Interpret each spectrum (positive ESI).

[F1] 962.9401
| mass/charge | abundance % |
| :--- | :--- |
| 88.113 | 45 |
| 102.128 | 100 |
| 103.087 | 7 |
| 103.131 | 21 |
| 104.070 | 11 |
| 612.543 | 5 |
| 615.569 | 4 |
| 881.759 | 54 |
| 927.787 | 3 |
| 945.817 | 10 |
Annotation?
Small ions: 104.070 C4H10NO2+, 103.087 C4H11N2O+, 102.128 C6H16N+, 88.113 C5H14N+. Formula: undetermined. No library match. RT 637 s.

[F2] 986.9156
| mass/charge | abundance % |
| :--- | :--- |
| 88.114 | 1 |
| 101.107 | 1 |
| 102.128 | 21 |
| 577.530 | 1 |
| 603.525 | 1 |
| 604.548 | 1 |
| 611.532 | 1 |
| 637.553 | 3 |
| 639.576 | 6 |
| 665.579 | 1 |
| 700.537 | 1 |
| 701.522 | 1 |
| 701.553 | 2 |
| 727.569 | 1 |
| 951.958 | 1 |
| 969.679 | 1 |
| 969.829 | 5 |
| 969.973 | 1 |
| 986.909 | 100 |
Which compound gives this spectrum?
Tentative composition C63H120NO6+. This scan alone may not settle the call. RT 639 s.

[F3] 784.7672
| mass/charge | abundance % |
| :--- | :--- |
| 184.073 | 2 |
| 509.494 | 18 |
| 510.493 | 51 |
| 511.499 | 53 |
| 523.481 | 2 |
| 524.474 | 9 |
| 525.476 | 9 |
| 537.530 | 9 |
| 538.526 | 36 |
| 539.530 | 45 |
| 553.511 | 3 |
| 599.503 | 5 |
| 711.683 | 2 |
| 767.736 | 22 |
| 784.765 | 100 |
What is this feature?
Tentative composition C49H100NO5+. The selected precursor is its M+2 isotope peak. RT 641 s.

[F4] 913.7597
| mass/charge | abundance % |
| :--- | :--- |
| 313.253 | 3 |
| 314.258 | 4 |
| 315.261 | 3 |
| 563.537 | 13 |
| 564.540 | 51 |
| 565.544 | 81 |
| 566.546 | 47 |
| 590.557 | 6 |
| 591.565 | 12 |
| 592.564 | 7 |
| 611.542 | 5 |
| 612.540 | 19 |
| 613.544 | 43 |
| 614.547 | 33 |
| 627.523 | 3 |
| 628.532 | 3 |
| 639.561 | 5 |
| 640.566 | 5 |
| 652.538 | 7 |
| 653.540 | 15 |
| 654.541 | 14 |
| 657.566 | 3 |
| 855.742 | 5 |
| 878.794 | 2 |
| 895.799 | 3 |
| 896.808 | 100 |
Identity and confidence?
Tentative composition C59H102NaO5+. Another ion of the same compound would help confirm this. RT 642 s.

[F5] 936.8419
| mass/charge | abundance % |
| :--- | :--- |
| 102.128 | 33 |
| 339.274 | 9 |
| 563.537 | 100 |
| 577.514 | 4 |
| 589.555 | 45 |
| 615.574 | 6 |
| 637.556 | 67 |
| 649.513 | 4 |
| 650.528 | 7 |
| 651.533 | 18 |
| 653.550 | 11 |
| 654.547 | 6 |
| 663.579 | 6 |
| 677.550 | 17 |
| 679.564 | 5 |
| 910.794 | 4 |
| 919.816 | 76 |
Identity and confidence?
Tentative composition C61H110NO5+. RT 646 s.
Peaks: 563.537: C37H71O3+; 589.555: C39H73O3+; 637.556: C43H73O3+; 651.533: C43H71O4+; 653.550: C43H73O4+; 654.547: C42H72NO4+; 679.564: C45H75O4+; 919.816: C61H107O5+

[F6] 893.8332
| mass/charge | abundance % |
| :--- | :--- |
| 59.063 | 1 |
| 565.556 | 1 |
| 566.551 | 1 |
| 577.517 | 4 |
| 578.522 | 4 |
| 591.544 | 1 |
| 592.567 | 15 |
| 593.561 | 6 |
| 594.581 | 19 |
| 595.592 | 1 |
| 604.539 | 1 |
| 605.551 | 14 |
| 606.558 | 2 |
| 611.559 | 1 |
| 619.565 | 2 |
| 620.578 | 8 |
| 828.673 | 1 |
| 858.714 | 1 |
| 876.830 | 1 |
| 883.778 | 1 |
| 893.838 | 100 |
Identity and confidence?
Tentative composition C56H110NO6+. The selected precursor is its M+1 isotope peak. RT 649 s.

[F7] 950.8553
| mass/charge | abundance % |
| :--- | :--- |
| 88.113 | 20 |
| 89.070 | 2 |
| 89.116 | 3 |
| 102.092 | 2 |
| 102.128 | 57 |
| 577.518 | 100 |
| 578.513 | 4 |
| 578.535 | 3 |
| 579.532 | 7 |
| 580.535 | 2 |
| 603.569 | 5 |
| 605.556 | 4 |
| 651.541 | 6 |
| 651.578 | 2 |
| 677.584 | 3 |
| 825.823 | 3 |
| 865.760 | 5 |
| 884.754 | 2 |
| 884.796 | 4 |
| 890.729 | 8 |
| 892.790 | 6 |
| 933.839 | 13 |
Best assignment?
Small ions: 102.128 C6H16N+, 88.113 C5H14N+. Formula: undetermined. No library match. RT 650 s.

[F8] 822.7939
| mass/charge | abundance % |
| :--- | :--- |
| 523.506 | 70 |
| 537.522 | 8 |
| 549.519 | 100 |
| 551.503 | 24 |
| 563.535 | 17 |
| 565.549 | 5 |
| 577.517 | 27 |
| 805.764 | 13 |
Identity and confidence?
The ion is C52H104NO5+. RT 651 s.

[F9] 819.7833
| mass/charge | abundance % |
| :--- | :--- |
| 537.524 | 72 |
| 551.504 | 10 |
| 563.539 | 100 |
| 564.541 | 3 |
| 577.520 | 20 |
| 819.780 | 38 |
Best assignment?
Likely formula C53H102O5 ([M+H]+, ion C53H103O5+). This scan alone may not settle the call. RT 654 s.
Peaks: 537.524: C35H69O3+; 551.504: C35H67O4+; 563.539: C37H71O3+; 577.520: C37H69O4+; 819.780: C53H103O5+ (precursor)

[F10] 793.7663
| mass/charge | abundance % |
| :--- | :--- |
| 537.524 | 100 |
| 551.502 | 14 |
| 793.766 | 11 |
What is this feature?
Likely formula C51H100O5 ([M+H]+, ion C51H101O5+). Class: Glycerolipids. RT 656 s.
Peaks: 537.524: C35H69O3+; 551.502: C35H67O4+; 793.766: C51H101O5+ (precursor)

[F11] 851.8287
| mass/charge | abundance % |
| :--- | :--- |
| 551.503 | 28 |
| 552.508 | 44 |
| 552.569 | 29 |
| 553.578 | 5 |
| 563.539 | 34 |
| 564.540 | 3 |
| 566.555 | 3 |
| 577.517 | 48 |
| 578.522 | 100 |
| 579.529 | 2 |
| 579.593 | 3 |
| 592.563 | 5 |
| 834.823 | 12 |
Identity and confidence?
Tentative composition C54H108NO5+. The selected precursor is its M+1 isotope peak. RT 657 s.

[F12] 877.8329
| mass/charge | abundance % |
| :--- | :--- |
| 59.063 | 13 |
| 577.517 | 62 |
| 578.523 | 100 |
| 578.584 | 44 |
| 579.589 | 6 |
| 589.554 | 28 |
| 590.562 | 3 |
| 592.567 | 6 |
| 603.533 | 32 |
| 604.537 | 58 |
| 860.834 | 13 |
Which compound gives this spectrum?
Tentative composition C55H109N2O5+. Another ion of the same compound would help confirm this. RT 657 s.
Peaks: 577.517: C37H69O4+; 578.584: C38H76NO2+; 592.567: C38H74NO3+

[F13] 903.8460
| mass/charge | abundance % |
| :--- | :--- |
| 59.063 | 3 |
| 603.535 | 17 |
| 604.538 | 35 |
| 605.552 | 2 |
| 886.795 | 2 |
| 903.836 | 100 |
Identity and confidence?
Tentative composition C57H111N2O5+. Another ion of the same compound would help confirm this. RT 659 s.
Peaks: 603.535: C39H71O4+; 604.538: C39H72O4+•; 605.552: C39H73O4+

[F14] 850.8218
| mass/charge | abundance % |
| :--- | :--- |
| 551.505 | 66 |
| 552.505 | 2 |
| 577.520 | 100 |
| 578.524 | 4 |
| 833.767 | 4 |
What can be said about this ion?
Tentative composition C54H108NO5+. RT 665 s.

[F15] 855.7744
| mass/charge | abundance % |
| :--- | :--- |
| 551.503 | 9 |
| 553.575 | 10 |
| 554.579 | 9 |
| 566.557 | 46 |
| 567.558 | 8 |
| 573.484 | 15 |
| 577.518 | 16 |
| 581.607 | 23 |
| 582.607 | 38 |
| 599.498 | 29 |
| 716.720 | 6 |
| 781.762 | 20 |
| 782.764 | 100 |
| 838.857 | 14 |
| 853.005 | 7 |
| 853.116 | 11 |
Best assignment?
Tentative composition C54H104NaO5+. Another ion of the same compound would help confirm this. RT 666 s.

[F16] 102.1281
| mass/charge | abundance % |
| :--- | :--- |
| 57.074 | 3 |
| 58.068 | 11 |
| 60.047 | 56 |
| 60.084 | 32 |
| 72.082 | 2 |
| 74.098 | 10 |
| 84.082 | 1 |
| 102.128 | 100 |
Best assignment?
Tentative composition C6H16N+. Possibly formed in the source. RT 668 s.

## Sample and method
Organism or sample type: Mus musculus
Study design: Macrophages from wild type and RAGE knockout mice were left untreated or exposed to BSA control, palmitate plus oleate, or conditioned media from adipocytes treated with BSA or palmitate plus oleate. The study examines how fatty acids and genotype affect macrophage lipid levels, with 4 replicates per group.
Genotype: wild type
Material: macrophages
Treatment: palmitate + oleate
Method: QTOF positive mode
Data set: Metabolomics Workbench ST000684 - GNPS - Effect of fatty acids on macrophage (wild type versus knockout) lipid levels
